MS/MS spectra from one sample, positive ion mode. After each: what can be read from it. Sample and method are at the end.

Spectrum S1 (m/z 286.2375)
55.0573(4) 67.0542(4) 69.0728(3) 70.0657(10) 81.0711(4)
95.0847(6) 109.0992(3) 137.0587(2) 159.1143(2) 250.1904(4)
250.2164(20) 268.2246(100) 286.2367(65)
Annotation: Composition C16H32NO3+; not identified further. A better scan would help confirm this. It comes off at 864 s.

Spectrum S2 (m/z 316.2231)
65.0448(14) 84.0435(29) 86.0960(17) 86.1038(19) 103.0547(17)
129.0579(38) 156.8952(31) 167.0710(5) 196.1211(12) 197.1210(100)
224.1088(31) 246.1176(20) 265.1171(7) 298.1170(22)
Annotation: By mass alone: 103.0547 C8H7+, 86.0960 C5H12N+. Possible markers: 86.0960 (leucine or isoleucine immonium). It comes off at 863 s.

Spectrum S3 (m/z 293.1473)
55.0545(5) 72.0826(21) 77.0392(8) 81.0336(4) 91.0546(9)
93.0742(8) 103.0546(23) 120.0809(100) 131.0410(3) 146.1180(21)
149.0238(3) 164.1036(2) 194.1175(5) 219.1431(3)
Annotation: Ion C13H22N2NaO4+, likely [M+Na]+ of C13H22N2O4; structure open. This ion alone may not settle the call. Confidence 0.83. It comes off at 863 s.

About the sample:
Source given for the study: vinegar
Instrument: Agilent 5977B,  TripleTOF5600
Material: commercial vinegar
Dataset: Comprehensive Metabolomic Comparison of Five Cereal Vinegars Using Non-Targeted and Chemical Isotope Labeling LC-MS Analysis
